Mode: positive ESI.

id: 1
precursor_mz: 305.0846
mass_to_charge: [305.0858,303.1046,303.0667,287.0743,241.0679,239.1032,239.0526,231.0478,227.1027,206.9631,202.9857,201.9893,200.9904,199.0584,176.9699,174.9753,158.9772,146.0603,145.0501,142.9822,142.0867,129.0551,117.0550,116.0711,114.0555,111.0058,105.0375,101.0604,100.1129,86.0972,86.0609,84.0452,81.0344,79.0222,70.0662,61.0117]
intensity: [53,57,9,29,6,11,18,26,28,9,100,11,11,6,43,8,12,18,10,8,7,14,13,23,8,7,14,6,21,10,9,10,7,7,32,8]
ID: Precursor loses H2O to 287.0743. Small ions: 145.0501 C6H9O4+, 142.0867 C7H12NO2+, 129.0551 C6H9O3+, 117.0550 C5H9O3+, 116.0711 C5H10NO2+, 114.0555 C5H8NO2+, 101.0604 C5H9O2+, 100.1129 C6H14N+, 86.0972 C5H12N+, 86.0609 C4H8NO+, 84.0452 C4H6NO+, 81.0344 C5H5O+. Eluted at 103 s.

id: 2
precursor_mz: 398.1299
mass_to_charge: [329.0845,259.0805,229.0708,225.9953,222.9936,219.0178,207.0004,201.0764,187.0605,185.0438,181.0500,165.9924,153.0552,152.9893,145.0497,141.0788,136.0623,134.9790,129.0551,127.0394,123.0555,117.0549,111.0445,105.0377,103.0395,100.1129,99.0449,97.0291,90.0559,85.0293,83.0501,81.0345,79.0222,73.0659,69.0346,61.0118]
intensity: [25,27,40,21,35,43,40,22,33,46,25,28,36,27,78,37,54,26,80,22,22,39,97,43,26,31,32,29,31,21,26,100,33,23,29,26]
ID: Small ions: 153.0552 C8H9O3+, 136.0623 C5H6N5+, 129.0551 C6H9O3+, 127.0394 C6H7O3+, 123.0555 C6H7N2O+, 117.0549 C5H9O3+, 111.0445 C6H7O2+, 103.0395 C4H7O3+, 100.1129 C6H14N+, 99.0449 C5H7O2+, 97.0291 C5H5O2+, 90.0559 C3H8NO2+, 85.0293 C4H5O2+, 83.0501 C5H7O+, 81.0345 C5H5O+. Ranked ion formulas (unconfirmed): C15H20N5O8+ 0.42. Eluted at 104 s.

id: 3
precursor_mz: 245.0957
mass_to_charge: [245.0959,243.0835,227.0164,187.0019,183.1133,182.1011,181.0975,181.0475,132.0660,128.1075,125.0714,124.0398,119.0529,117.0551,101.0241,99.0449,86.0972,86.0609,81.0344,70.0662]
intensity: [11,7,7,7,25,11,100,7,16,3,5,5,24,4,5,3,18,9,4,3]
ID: Tentative composition C10H17N2O3S+. A better scan would help confirm this. Eluted at 106 s.
Chance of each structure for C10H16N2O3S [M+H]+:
  Cyclo(L-Pro-OMet), C[S+]([O-])CCC1NC(=O)C2CCCN2C1=O: 27%
  none of these: 73%
Annotated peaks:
  86.0609: C4H8NO+ loss of C6H9NO2S
  86.0972: C5H12N+ loss of C5H5NO3S
  101.0241: C4H5O3+ loss of C6H12N2S
  119.0529: C5H11OS+ loss of C5H6N2O2
  124.0398: C6H6NO2+ loss of C4H11NOS
  125.0714: C6H9N2O+ loss of C4H8O2S
  132.0660: C5H10NO3+ loss of C5H7NS
  181.0975: C9H13N2O2+ loss of CH4OS
  183.1133: C9H15N2O2+ loss of CH2OS
  245.0959: C10H17N2O3S+ precursor

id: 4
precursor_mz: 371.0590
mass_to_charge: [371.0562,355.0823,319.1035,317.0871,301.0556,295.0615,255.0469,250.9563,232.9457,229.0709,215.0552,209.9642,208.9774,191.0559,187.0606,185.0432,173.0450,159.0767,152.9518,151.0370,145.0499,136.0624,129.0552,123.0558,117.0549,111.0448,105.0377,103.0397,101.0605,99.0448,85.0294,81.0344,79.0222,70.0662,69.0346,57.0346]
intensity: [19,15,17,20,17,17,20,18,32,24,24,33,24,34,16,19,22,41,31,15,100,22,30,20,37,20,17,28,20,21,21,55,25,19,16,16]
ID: Small ions: 159.0767 C6H11N2O3+, 136.0624 C5H6N5+, 129.0552 C6H9O3+, 123.0558 C6H7N2O+, 117.0549 C5H9O3+, 111.0448 C6H7O2+, 103.0397 C4H7O3+, 101.0605 C5H9O2+, 99.0448 C5H7O2+, 85.0294 C4H5O2+, 81.0344 C5H5O+. Eluted at 108 s.

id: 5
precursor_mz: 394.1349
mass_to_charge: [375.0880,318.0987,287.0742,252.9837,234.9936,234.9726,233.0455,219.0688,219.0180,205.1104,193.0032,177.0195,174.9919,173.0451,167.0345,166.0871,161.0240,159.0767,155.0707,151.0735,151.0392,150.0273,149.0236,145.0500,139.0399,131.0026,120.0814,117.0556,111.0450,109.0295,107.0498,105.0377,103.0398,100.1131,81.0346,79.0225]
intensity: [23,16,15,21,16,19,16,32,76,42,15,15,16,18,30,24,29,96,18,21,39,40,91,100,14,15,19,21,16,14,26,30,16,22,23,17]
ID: Small ions: 166.0871 C9H12NO2+, 159.0767 C6H11N2O3+, 155.0707 C8H11O3+, 139.0399 C7H7O3+, 120.0814 C8H10N+, 117.0556 C5H9O3+, 111.0450 C6H7O2+, 107.0498 C7H7O+, 103.0398 C4H7O3+, 100.1131 C6H14N+. Eluted at 112 s.

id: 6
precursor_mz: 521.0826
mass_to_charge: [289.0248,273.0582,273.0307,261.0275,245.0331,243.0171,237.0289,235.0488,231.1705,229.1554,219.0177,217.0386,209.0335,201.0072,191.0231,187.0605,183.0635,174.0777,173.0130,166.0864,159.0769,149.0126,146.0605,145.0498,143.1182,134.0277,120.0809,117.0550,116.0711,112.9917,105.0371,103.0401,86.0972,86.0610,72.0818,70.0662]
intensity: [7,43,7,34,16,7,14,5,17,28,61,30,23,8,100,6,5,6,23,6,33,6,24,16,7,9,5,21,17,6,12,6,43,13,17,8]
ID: Small ions: 159.0769 C6H11N2O3+, 143.1182 C7H15N2O+, 120.0809 C8H10N+, 117.0550 C5H9O3+, 116.0711 C5H10NO2+, 86.0972 C5H12N+, 86.0610 C4H8NO+. Ranked ion formulas (unconfirmed): C20H22N2NaO11S+ 0.22. Eluted at 114 s.

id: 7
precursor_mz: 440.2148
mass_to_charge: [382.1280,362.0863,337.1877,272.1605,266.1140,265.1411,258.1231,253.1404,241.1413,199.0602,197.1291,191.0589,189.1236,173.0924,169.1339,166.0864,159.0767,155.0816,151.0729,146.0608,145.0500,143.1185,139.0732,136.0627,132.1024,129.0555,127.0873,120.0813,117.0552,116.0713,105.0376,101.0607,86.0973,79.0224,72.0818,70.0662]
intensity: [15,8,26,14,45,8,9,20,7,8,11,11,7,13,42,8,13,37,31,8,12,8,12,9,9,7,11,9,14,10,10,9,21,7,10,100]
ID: Small ions: 173.0924 C7H13N2O3+, 159.0767 C6H11N2O3+, 143.1185 C7H15N2O+, 132.1024 C6H14NO2+, 129.0555 C6H9O3+, 127.0873 C6H11N2O+, 120.0813 C8H10N+, 117.0552 C5H9O3+, 116.0713 C5H10NO2+, 101.0607 C5H9O2+, 86.0973 C5H12N+. Eluted at 115 s.

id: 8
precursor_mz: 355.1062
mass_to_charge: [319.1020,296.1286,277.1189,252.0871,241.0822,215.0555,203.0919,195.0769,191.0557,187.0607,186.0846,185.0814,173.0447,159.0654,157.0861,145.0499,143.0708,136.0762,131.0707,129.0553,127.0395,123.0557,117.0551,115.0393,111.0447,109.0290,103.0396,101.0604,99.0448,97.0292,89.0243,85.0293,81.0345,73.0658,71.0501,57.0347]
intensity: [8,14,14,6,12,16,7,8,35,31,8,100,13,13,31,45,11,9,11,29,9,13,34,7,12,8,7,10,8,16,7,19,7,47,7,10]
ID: Small ions: 136.0762 C8H10NO+, 131.0707 C6H11O3+, 129.0553 C6H9O3+, 127.0395 C6H7O3+, 123.0557 C6H7N2O+, 117.0551 C5H9O3+, 115.0393 C5H7O3+, 111.0447 C6H7O2+, 109.0290 C6H5O2+, 103.0396 C4H7O3+, 101.0604 C5H9O2+, 99.0448 C5H7O2+, 97.0292 C5H5O2+, 89.0243 C3H5O3+, 85.0293 C4H5O2+, 71.0501 C4H7O+. Eluted at 115 s.

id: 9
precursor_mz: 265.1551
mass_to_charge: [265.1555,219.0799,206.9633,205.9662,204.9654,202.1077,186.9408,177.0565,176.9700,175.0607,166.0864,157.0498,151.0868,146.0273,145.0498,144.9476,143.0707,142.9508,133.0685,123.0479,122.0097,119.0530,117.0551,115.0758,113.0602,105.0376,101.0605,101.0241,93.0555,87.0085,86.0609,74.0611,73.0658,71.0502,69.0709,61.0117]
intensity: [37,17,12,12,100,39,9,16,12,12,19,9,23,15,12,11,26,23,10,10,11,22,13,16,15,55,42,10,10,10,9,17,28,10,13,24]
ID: Small ions: 117.0551 C5H9O3+, 115.0758 C6H11O2+, 113.0602 C6H9O2+, 101.0605 C5H9O2+, 101.0241 C4H5O3+, 93.0555 C3H9O3+, 87.0085 C3H3O3+, 86.0609 C4H8NO+. Eluted at 116 s.

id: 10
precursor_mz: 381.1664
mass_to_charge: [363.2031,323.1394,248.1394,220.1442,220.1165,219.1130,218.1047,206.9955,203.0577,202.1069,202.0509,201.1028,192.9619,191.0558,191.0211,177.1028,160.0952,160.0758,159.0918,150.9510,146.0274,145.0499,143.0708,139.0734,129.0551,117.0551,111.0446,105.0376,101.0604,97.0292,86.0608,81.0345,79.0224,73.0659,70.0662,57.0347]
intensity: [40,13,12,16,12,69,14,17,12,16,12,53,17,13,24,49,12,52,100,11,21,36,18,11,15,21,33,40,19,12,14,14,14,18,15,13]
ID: Small ions: 159.0918 C10H11N2+, 129.0551 C6H9O3+, 117.0551 C5H9O3+, 111.0446 C6H7O2+, 101.0604 C5H9O2+, 97.0292 C5H5O2+, 86.0608 C4H8NO+, 81.0345 C5H5O+. Eluted at 116 s.

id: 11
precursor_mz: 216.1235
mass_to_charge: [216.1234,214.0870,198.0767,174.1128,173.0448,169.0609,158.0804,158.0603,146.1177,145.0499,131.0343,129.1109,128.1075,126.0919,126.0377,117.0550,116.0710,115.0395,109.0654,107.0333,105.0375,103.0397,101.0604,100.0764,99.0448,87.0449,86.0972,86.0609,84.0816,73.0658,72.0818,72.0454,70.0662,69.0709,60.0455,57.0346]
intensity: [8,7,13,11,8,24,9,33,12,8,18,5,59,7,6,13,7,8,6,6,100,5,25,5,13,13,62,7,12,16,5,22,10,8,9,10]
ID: Tentative composition C10H18NO4+. Eluted at 117 s.
Annotated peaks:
  57.0346: C3H5O+ loss of C7H13NO3
  60.0455: C2H6NO+ loss of C8H12O3
  69.0709: C5H9+ loss of C5H9NO4
  70.0662: C4H8N+ loss of C6H10O4
  72.0454: C3H6NO+ loss of C7H12O3
  72.0818: C4H10N+ loss of C6H8O4
  73.0658: C4H9O+ loss of C6H9NO3
  84.0816: C5H10N+ loss of C5H8O4
  86.0609: C4H8NO+ loss of C6H10O3
  86.0972: C5H12N+ loss of C5H6O4
  87.0449: C4H7O2+ loss of C6H11NO2
  99.0448: C5H7O2+ loss of C5H11NO2
  100.0764: C5H10NO+ loss of C5H8O3
  101.0604: C5H9O2+ loss of C5H9NO2
  103.0397: C4H7O3+ loss of C6H11NO
  107.0333: C3H7O4+ loss of C7H11N
  109.0654: C7H9O+ loss of C3H9NO3
  115.0395: C5H7O3+ loss of C5H11NO
  116.0710: C5H10NO2+ loss of C5H8O2
  117.0550: C5H9O3+ loss of C5H9NO
  126.0919: C7H12NO+ loss of C3H6O3
  128.1075: C7H14NO+ loss of C3H4O3
  131.0343: C5H7O4+ loss of C5H11N
  145.0499: C6H9O4+ loss of C4H9N
  146.1177: C7H16NO2+ loss of C3H2O2
  174.1128: C8H16NO3+ loss of C2H2O
  216.1234: C10H18NO4+ precursor

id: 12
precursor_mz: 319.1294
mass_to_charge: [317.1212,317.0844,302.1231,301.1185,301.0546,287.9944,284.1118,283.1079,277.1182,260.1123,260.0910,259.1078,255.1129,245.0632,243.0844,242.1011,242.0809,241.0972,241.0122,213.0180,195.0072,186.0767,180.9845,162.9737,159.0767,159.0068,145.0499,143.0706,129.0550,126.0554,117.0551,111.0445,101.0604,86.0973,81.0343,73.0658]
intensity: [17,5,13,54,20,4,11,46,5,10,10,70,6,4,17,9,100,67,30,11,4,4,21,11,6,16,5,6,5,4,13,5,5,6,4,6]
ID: Tentative composition C16H19N2O5+. Eluted at 117 s.

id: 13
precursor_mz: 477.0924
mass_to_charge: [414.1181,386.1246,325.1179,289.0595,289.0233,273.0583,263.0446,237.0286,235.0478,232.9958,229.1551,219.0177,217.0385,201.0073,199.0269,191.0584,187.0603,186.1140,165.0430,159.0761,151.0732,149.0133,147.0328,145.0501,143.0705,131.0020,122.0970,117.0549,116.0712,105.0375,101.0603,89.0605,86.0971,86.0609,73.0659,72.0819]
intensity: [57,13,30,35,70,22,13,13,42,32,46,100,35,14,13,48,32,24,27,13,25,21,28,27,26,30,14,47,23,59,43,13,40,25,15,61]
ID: Small ions: 145.0501 C6H9O4+, 122.0970 C8H12N+, 117.0549 C5H9O3+, 116.0712 C5H10NO2+, 101.0603 C5H9O2+, 89.0605 C4H9O2+, 86.0971 C5H12N+, 86.0609 C4H8NO+. Eluted at 118 s.

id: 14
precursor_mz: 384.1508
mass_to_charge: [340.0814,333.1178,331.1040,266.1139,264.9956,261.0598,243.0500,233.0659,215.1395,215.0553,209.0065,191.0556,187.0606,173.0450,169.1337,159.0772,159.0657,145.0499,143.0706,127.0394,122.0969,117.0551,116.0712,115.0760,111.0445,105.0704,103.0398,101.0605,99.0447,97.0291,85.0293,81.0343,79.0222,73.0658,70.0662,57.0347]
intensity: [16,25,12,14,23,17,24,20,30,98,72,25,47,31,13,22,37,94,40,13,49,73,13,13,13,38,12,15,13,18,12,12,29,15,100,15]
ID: Tentative composition C14H26NO11+. A better scan would help confirm this. Eluted at 122 s.
Annotated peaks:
  57.0347: C3H5O+
  73.0658: C4H9O+
  81.0343: C5H5O+
  85.0293: C4H5O2+
  97.0291: C5H5O2+
  99.0447: C5H7O2+
  101.0605: C5H9O2+
  103.0398: C4H7O3+
  105.0704: C8H9+
  111.0445: C6H7O2+
  115.0760: C6H11O2+
  117.0551: C5H9O3+
  127.0394: C6H7O3+
  145.0499: C6H9O4+
  159.0657: C7H11O4+
  173.0450: C7H9O5+
  187.0606: C8H11O5+ loss of C6H15NO6
  191.0556: C7H11O6+ loss of C7H15NO5
  233.0659: C9H13O7+ loss of C5H13NO4
  331.1040: C14H19O9+ loss of 2 H2O + NH3

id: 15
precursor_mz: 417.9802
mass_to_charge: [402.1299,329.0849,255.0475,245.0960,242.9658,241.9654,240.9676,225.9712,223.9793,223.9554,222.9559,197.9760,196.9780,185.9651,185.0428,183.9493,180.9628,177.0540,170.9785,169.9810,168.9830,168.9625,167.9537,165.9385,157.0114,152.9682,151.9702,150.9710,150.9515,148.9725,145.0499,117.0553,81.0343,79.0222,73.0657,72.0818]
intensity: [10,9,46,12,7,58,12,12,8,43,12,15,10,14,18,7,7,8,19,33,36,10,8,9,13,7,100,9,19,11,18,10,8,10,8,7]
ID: Reads as inorganic or metal-containing ion. Eluted at 123 s.

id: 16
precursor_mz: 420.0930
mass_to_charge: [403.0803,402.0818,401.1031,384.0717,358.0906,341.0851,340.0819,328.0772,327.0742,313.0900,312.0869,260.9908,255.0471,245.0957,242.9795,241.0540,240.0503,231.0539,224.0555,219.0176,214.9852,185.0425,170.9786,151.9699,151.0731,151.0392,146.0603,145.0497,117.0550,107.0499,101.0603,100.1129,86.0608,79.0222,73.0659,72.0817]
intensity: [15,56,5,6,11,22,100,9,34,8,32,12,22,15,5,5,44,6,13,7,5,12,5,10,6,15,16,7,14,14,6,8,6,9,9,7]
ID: Small ions: 117.0550 C5H9O3+, 107.0499 C7H7O+, 101.0603 C5H9O2+, 100.1129 C6H14N+, 86.0608 C4H8NO+. Eluted at 126 s.

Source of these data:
Species: Fusarium fujikuroi
MS platform: Q Exactive
Material: culture extract
Treatment: conditioned medium of R. solanacearum GMI1000 (ralsolamycin producer)
Medium: high-nitrogen ICI medium (60 mM NH4NO3)
Dataset: Fusarium
Tags: Co-Culture 10% ICI 100% ICI
Repository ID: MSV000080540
